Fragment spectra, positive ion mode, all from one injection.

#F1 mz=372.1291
(74.0971, 100) [C4H12N+]
(336.0648, 21)
(146.0474, 13)
(291.0863, 10) [C15H15O6+ (CH7NO3 lost)]
(354.1191, 10) [C16H20NO8+ (H2O lost)]
(308.1117, 9)
(309.0974, 8) [C15H17O7+ (CH5NO2 lost)]
(336.1078, 8)
(290.1030, 7) [C15H16NO5+ (CH6O4 lost)]
(245.0828, 7)
ID: Ion formula probably C16H22NO9+. (p = 0.51). It comes off at 1.9 min.

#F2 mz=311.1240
(311.1233, 100) [C14H19N2O6+ precursor]
(293.1128, 78)
(265.1177, 37)
(275.1017, 30)
(74.0973, 30) [C4H12N+]
(247.1059, 27)
(293.1505, 26)
(248.0922, 26) [C13H14NO4+ (CH5NO2 lost)]
(266.1024, 25) [C13H16NO5+ (CH3NO lost)]
(279.0984, 23) [C13H15N2O5+ (CH4O lost)]
ID: Ion C14H19N2O6+, likely [M+H]+ of C14H18N2O6; structure open. (p = 0.83). It comes off at 1.9 min.
Chance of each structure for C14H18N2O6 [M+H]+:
- NC(=O)CCC(NC(Cc1ccc(O)cc1)C(=O)O)C(=O)O 20%
- Glutamyltyrosine, NC(CCC(=O)NC(Cc1ccc(O)cc1)C(=O)O)C(=O)O 4%
- Valine-betaxanthin, CC(C)C(N=CC=C1C=C(C(=O)O)NC(C(=O)O)C1)C(=O)O 3%
- something else 73%

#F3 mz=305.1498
(305.1519, 100) [C16H21N2O4+ precursor]
(259.1447, 15) [C15H19N2O2+ (CH2O2 lost)]
(287.0998, 11)
(287.1393, 9) [C16H19N2O3+ (H2O lost)]
(259.1000, 8)
(185.0963, 8) [C13H13O+]
(213.0906, 7)
(143.0855, 6) [C11H11+]
(145.1011, 6) [C11H13+]
(199.0763, 5) [C13H11O2+]
ID: Ion C16H21N2O4+, likely [M+H]+ of C16H20N2O4; structure open. (p = 0.71). It comes off at 1.9 min.

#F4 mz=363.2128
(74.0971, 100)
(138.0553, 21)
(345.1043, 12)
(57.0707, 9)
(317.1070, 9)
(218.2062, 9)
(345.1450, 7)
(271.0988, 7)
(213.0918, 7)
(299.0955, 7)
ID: By mass alone: 138.0553 C7H8NO2+, 74.0971 C4H12N+. Candidate ion formulas, none certain: C16H31N2O7+ 0.23. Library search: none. It comes off at 1.9 min.

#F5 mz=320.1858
(320.1859, 100) [C18H26NO4+ precursor]
(302.1065, 4)
(178.0862, 4) [C10H12NO2+]
(302.1458, 3)
(74.0970, 3) [C4H12N+]
(303.0969, 2)
(84.0816, 2) [C5H10N+]
(176.1437, 2) [C12H18N+]
(124.0758, 2) [C7H10NO+]
(110.0601, 2) [C6H8NO+]
ID: Ion formula probably C18H26NO4+. (p = 0.50). It comes off at 2.0 min.

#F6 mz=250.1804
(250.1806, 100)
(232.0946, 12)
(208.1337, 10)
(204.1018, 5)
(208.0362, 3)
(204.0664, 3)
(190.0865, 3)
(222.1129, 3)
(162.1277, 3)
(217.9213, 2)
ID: Ion C15H24NO2+, likely [M+H]+ of C15H23NO2; structure open. It comes off at 2.0 min.

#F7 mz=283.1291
(268.9783, 100)
(283.1298, 62) [C13H19N2O5+ precursor]
(265.1192, 43) [C13H17N2O4+ (H2O lost)]
(220.0968, 37) [C12H14NO3+ (CH5NO2 lost)]
(266.1024, 30) [C13H16NO5+ (NH3 lost)]
(237.1243, 30) [C12H17N2O3+ (CH2O2 lost)]
(89.0602, 30) [C4H9O2+]
(238.1073, 29) [C12H16NO4+ (CH3NO lost)]
(192.1018, 22) [C11H14NO2+ (C2H5NO3 lost)]
(176.1065, 21)
ID: Ion formula probably C13H19N2O5+. (p = 0.55). It comes off at 2.0 min.

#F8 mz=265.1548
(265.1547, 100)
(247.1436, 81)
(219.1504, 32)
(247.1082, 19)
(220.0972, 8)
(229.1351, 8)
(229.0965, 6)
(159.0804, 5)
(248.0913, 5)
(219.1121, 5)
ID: Composition C14H21N2O3+; not identified further. A better scan would help confirm this. It comes off at 2.0 min.

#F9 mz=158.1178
(158.1176, 100) [C8H16NO2+ precursor]
(100.0762, 93) [C5H10NO+ (C3H6O lost)]
(126.0916, 20) [C7H12NO+ (CH4O lost)]
(125.0027, 19)
(116.1073, 18) [C6H14NO+ (C2H2O lost)]
(81.0705, 12) [C6H9+ (C2H7NO2 lost)]
(55.9351, 12)
(128.9511, 9)
(146.9615, 8)
(98.0969, 8) [C6H12N+ (C2H4O2 lost)]
ID: Ion C8H16NO2+, likely [M+H]+ of C8H15NO2; structure open. (p = 0.72). It comes off at 2.0 min.

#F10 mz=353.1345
(219.1142, 100) [C12H15N2O2+]
(335.1238, 73)
(353.1300, 64)
(74.0971, 34) [C4H12N+]
(307.1287, 33)
(289.1148, 28)
(317.1115, 28)
(335.0846, 23)
(199.0751, 21) [C13H11O2+]
(175.0755, 21) [C11H11O2+]
ID: Ion formula probably C16H21N2O7+. A better scan would help confirm this. (p = 0.81). It comes off at 2.0 min.

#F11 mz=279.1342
(279.1349, 100) [C14H19N2O4+ precursor]
(261.1230, 28)
(218.1513, 12)
(161.0962, 10) [C11H13O+]
(124.0757, 10) [C7H10NO+]
(261.1594, 10)
(145.1014, 10) [C11H13+]
(233.0825, 8) [C13H13O4+ (CH6N2 lost)]
(261.0854, 8)
(233.1272, 8)
ID: Ion C14H19N2O4+, likely [M+H]+ of C14H18N2O4; structure open. (p = 0.80). It comes off at 2.0 min.

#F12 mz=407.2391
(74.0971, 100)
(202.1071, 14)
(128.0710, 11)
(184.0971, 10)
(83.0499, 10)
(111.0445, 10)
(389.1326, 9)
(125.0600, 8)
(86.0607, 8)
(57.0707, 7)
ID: By mass alone: 128.0710 C6H10NO2+, 125.0600 C7H9O2+, 111.0445 C6H7O2+, 86.0607 C4H8NO+, 74.0971 C4H12N+. Candidate ion formulas, none certain: C18H35N2O8+ 0.21. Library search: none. It comes off at 2.0 min.

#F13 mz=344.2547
(100.1125, 100) [C6H14N+]
(344.2557, 75) [C17H34N3O4+ precursor]
(74.0971, 42) [C4H12N+]
(86.0606, 34) [C4H8NO+]
(178.0864, 33) [C10H12NO2+]
(150.0913, 21) [C9H12NO+]
(209.1642, 19)
(101.0605, 13) [C5H9O2+]
(228.1230, 12) [C11H18NO4+]
(227.1750, 11)
ID: Ion C17H34N3O4+, likely [M+H]+ of C17H33N3O4; structure open. (p = 0.86). It comes off at 2.0 min.

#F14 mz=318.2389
(74.0971, 100) [C4H12N+]
(228.1233, 85)
(178.0864, 78)
(86.0606, 72) [C4H8NO+]
(196.0967, 35)
(245.1496, 34) [C11H21N2O4+ (C4H11N lost)]
(150.0915, 32) [C9H12NO+]
(101.0601, 20) [C5H9O2+]
(128.0707, 17) [C6H10NO2+]
(200.1282, 11) [C10H18NO3+]
ID: Ion formula probably C15H32N3O4+. (p = 0.54). It comes off at 2.1 min.

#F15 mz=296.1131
(74.0971, 100) [C4H12N+]
(296.1123, 16) [C14H18NO6+ precursor]
(278.1031, 11) [C14H16NO5+ (H2O lost)]
(250.1073, 7) [C13H16NO4+ (CH2O2 lost)]
(57.0706, 7) [C4H9+]
(232.0973, 6) [C13H14NO3+ (CH2O2 + H2O lost)]
(278.0664, 6)
(218.0814, 5) [C12H12NO3+ (C2H6O3 lost)]
(260.0913, 4)
(204.1022, 4) [C12H14NO2+ (C2H4O4 lost)]
ID: Ion C14H18NO6+, likely [M+H]+ of C14H17NO6; structure open. (p = 0.74). It comes off at 2.1 min.
Chance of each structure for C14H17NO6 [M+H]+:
- O=C(O)CCC(C(=O)O)N1C(=O)C2C3CCC(C3)C2C1=O 10%
- something else 90%

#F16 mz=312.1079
(168.1749, 100)
(100.1126, 90) [C6H14N+]
(74.0971, 80) [C4H12N+]
(294.0970, 57)
(248.0912, 56)
(312.1088, 33) [C14H18NO7+ precursor]
(220.0975, 32) [C12H14NO3+ (C2H4O4 lost)]
(266.1035, 32) [C13H16NO5+ (CH2O2 lost)]
(177.0908, 27) [C11H13O2+]
(234.0775, 26) [C12H12NO4+ (C2H6O3 lost)]
ID: Composition C14H18NO7+; not identified further. (p = 0.93). It comes off at 2.1 min.

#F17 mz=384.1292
(74.0971, 100) [C4H12N+]
(366.1213, 22)
(306.0974, 12) [C15H16NO6+ (C2H6O3 lost)]
(320.1154, 11)
(348.1091, 9) [C17H18NO7+ (2 H2O lost)]
(292.0843, 8)
(232.0988, 8)
(278.1046, 7)
(320.0746, 7)
(57.0708, 7) [C4H9+]
ID: Ion formula probably C17H22NO9+. (p = 0.79). It comes off at 2.1 min.

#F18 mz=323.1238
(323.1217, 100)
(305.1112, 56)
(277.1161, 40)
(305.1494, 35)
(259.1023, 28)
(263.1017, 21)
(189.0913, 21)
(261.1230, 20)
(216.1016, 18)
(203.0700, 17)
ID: No formula scored well. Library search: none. It comes off at 2.1 min.

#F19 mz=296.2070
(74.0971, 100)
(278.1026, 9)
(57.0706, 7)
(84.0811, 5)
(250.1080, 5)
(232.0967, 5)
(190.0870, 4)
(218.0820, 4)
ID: By mass alone: 84.0811 C5H10N+, 74.0971 C4H12N+. Candidate ion formulas, none certain: C13H30NO6+ 0.11. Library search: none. It comes off at 2.1 min.

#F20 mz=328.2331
(89.0603, 100) [C4H9O2+]
(133.0862, 58) [C6H13O3+]
(283.1751, 25) [C12H27O7+ (C2H7N lost)]
(74.0970, 16)
(177.1128, 13) [C8H17O4+]
(264.0878, 6)
ID: Ion C14H34NO7+, likely [M+NH4]+ of C14H30O7; structure open. Likely class: Organooxygen compounds. (p = 0.90). It comes off at 2.1 min.
Chance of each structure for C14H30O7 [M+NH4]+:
- CCOCCOCCOCCOCCOCCOCCO 48%
- CCC(O)COCCOCCOCCOCCOCCO 3%
- something else 49%

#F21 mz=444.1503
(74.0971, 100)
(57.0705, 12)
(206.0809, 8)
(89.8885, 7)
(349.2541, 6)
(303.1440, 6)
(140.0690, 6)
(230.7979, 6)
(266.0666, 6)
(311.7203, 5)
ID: By mass alone: 74.0971 C4H12N+, 57.0705 C4H9+. No formula scored well. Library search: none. It comes off at 2.2 min.

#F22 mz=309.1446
(309.1446, 100) [C15H21N2O5+ precursor]
(291.1338, 37)
(291.0956, 16)
(124.0759, 15) [C7H10NO+]
(292.1169, 15)
(263.1378, 14)
(175.0750, 12) [C11H11O2+]
(274.1092, 12) [C15H16NO4+ (H2O + NH3 lost)]
(246.1125, 12) [C14H16NO3+ (CH5NO2 lost)]
(217.0849, 11)
ID: Ion formula probably C15H21N2O5+. (p = 0.79). It comes off at 2.2 min.

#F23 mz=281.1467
(281.1490, 100) [C12H22N2NaO4+ precursor]
(263.1031, 17)
(263.1384, 12) [C12H20N2NaO3+ (H2O lost)]
(192.1017, 12) [C11H14NO2+ (CH8NNaO2 lost)]
(175.0758, 10) [C11H11O2+]
(189.0917, 10) [C12H13O2+ (H9N2NaO2 lost)]
(147.0808, 9) [C10H11O+]
(217.0868, 8)
(249.1237, 8)
(235.1055, 8) [C10H16N2NaO3+ (C2H6O lost)]
ID: Ion C12H22N2NaO4+, likely [M+Na]+ of C12H22N2O4; structure open. A better scan would help confirm this. (p = 0.72). It comes off at 2.2 min.

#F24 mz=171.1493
(89.0715, 100) [C3H9N2O+ (C6H10 lost)]
(72.0451, 88) [C3H6NO+ (C6H13N lost)]
(171.1495, 85) [C9H19N2O+ precursor]
(83.0861, 25) [C6H11+ (C3H8N2O lost)]
(111.0442, 12)
(125.0601, 11)
(55.0549, 10) [C4H7+]
(143.0859, 10)
(148.9770, 9)
(153.0549, 8)
ID: [M+H]+ of C9H18N2O; best candidate, uncertain: 3-Cyclohexyl-1,1-dimethylurea, CN(C)C(=O)NC1CCCCC1. (p = 0.63). It comes off at 2.3 min.
Chance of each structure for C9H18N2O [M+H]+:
- 3-Cyclohexyl-1,1-dimethylurea, CN(C)C(=O)NC1CCCCC1 63%
- something else 37%

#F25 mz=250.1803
(91.0547, 100) [C7H7+]
(250.1798, 96) [C15H24NO2+ precursor]
(158.1177, 35) [C8H16NO2+ (C7H8 lost)]
(58.0659, 9) [C3H8N+]
(232.0968, 6)
ID: Ion C15H24NO2+, likely [M]+ of C15H24NO2; structure open. (p = 0.88). It comes off at 2.3 min.
Chance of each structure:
- C[N+](C)(CCCCCC(=O)O)Cc1ccccc1 as [M]+ (in silico) 21%
- 8-(benzylamino)octanoic acid, O=C(O)CCCCCCCNCc1ccccc1 as [M+H]+ 3%
- something else 76%

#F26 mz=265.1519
(265.1530, 100) [C12H22N2NaO3+ precursor]
(247.1065, 14)
(215.1180, 14)
(247.1422, 8) [C12H20N2NaO2+ (H2O lost)]
(233.1288, 7)
(219.1033, 4)
(163.0754, 4) [C10H11O2+]
(191.0702, 4)
(173.0956, 4)
(159.0802, 4) [C11H11O+]
ID: Ion formula probably C12H22N2NaO3+. Another ion of the same compound would help confirm this. (p = 0.85). It comes off at 2.3 min.

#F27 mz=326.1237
(74.0971, 100) [C4H12N+]
(308.1144, 52) [C15H18NO6+ (H2O lost)]
(262.1070, 50)
(326.1252, 45) [C15H20NO7+ precursor]
(266.1396, 31)
(290.1036, 24) [C15H16NO5+ (2 H2O lost)]
(88.0400, 23) [C3H6NO2+]
(234.1138, 23) [C13H16NO3+ (C2H4O4 lost)]
(220.0982, 21) [C12H14NO3+]
(280.1201, 21)
ID: Ion C15H20NO7+, likely [M+H]+ of C15H19NO7; structure open. (p = 0.86). It comes off at 2.3 min.

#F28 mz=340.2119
(340.2126, 100) [C18H30NO5+ precursor]
(264.1594, 11) [C15H22NO3+ (C3H8O2 lost)]
(74.0971, 11) [C4H12N+]
(282.1696, 10)
(322.0913, 4)
(114.0918, 3) [C6H12NO+]
(218.0653, 3)
(322.1314, 3)
(294.0981, 3)
(248.0950, 2)
ID: Ion formula probably C18H30NO5+. (p = 0.76). It comes off at 2.3 min.

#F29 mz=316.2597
(226.1440, 100)
(74.0971, 81) [C4H12N+]
(198.1490, 39) [C11H20NO2+]
(98.0969, 25) [C6H12N+]
(243.1703, 17) [C12H23N2O3+ (C4H11N lost)]
(116.1073, 11) [C6H14NO+]
(128.0715, 9) [C6H10NO2+]
(219.8299, 8)
(100.1123, 8) [C6H14N+]
(57.0706, 7) [C4H9+]
ID: Ion formula probably C16H34N3O3+. Another ion of the same compound would help confirm this. (p = 0.66). It comes off at 2.3 min.

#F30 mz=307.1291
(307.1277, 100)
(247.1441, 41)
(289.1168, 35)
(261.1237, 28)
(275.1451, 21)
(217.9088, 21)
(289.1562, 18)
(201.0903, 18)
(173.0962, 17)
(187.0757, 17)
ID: Losses from the precursor: CH2O2 to 261.1237. By mass alone: 173.0962 C12H13O+. No formula scored well. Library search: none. It comes off at 2.3 min.

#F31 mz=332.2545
(114.0917, 100) [C6H12NO+]
(74.0971, 44) [C4H12N+]
(242.1389, 20)
(259.1654, 16) [C12H23N2O4+ (C4H11N lost)]
(128.0709, 12) [C6H10NO2+]
(214.1440, 6) [C11H20NO3+]
(224.1286, 5)
ID: Ion formula probably C16H34N3O4+. (p = 0.61). It comes off at 2.4 min.

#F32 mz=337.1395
(337.1388, 100) [C16H21N2O6+ precursor]
(319.1291, 46) [C16H19N2O5+ (H2O lost)]
(287.1035, 30) [C15H15N2O4+ (CH6O2 lost)]
(305.1137, 29) [C15H17N2O5+ (CH4O lost)]
(291.1313, 20)
(218.1933, 18)
(273.1168, 17)
(319.0899, 17)
(159.0811, 17) [C11H11O+]
(201.0915, 16) [C13H13O2+]
ID: Ion formula probably C16H21N2O6+. A better scan would help confirm this. (p = 0.84). It comes off at 2.4 min.

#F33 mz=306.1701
(306.1696, 100) [C17H24NO4+ precursor]
(274.1436, 22)
(288.1598, 15) [C17H22NO3+ (H2O lost)]
(96.0814, 10) [C6H10N+]
(256.1333, 9) [C16H18NO2+ (CH6O2 lost)]
(228.1378, 8)
(260.1642, 6)
(288.1246, 5)
(74.0970, 5) [C4H12N+]
(232.0980, 4) [C13H14NO3+ (C4H10O lost)]
ID: Composition C17H24NO4+; not identified further. (p = 0.98). It comes off at 2.4 min.
Chance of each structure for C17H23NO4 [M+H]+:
- COC1CC=C2CCN3CCCC4(O)COC(=O)C=C4C23C1 15%
- COC1CC=C2CCN3CCCC4(CO)OC(=O)C=C4C23C1 4%
- something else 81%

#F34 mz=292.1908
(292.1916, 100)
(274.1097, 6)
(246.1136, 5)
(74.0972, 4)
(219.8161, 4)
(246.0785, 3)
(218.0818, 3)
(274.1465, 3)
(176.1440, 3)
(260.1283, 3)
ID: Ion formula probably C17H26NO3+. It comes off at 2.4 min.

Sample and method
Source given for the study: environmental samples
Instrument: Q Exactive HF
Preparation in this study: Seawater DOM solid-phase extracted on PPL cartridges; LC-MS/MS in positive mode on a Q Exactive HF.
Material: seawater dissolved organic matter
Extract: PPL solid-phase extraction
Setting: incubation experiment E3
Method: LC-MS/MS positive mode, Q Exactive HF
Dataset: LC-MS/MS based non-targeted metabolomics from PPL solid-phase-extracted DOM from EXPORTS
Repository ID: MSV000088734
